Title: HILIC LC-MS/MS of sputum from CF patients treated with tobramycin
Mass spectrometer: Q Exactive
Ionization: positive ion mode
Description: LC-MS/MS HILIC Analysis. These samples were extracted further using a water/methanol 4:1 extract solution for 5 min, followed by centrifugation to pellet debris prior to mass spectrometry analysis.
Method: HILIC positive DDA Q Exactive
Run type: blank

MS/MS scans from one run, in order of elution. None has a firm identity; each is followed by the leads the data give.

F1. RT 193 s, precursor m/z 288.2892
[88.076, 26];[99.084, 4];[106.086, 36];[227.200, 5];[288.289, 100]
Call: Fragments: 106.086 C4H12NO2+, 88.076 C4H10NO+. The ion is C17H38NO2+. Estimated probability 1.00.
Structure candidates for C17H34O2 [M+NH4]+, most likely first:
FA 17:0, CCCCCCCCCCCCCCCCC(=O)O 30%
Methyl hexadecanoate, CCCCCCCCCCCCCCCC(=O)OC 21%
none of these 49%

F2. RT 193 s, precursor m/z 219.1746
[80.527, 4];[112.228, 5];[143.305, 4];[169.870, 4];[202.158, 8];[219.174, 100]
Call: Ion formula probably C15H23O+. A better scan would help confirm this.

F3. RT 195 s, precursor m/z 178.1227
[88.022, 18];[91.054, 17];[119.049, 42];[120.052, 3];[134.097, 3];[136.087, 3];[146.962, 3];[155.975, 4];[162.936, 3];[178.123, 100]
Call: The ion is C11H16NO+. A better scan would help confirm this. Estimated probability 0.98.

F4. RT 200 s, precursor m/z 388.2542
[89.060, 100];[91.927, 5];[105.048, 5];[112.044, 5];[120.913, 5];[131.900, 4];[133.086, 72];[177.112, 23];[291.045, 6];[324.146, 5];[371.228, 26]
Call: [M+NH4]+ of C16H34O9; best candidate, uncertain: Octaethylene glycol, OCCOCCOCCOCCOCCOCCOCCOCCO. Estimated probability 0.70.
Structure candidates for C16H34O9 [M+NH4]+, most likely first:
Octaethylene glycol, OCCOCCOCCOCCOCCOCCOCCOCCO 70%
none of these 30%

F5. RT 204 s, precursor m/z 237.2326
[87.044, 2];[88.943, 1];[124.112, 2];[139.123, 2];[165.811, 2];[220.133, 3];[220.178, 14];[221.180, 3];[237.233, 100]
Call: Low-mass fragments fit 139.123 C8H15N2+, 124.112 C8H14N+.

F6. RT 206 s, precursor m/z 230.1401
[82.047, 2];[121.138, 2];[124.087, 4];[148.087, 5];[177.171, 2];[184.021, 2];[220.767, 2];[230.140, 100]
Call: The ion is C12H16N5+. A better scan would help confirm this.

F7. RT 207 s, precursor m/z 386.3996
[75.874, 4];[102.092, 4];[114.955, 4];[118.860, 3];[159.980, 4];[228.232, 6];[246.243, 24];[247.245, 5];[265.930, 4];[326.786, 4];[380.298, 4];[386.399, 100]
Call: Ion formula probably C24H52NO2+. Estimated probability 0.87.
Structure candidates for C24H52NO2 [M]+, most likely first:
didecyl-(2,3-dihydroxypropyl)-methylazanium, CCCCCCCCCC[N+](C)(CCCCCCCCCC)CC(O)CO 19%
bis(2-hydroxyethyl)-bis(8-methylnonyl)azanium, CC(C)CCCCCCC[N+](CCO)(CCO)CCCCCCCC(C)C 3%
didecyl-bis(2-hydroxyethyl)azanium, CCCCCCCCCC[N+](CCO)(CCO)CCCCCCCCCC 3%
none of these 75%

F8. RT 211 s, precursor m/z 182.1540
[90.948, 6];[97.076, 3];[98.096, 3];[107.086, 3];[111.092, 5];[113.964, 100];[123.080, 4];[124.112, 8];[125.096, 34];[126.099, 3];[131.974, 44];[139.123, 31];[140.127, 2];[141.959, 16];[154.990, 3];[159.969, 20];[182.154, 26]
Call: Ion formula probably C11H20NO+. Much of the strong signal is not assigned to this ion.
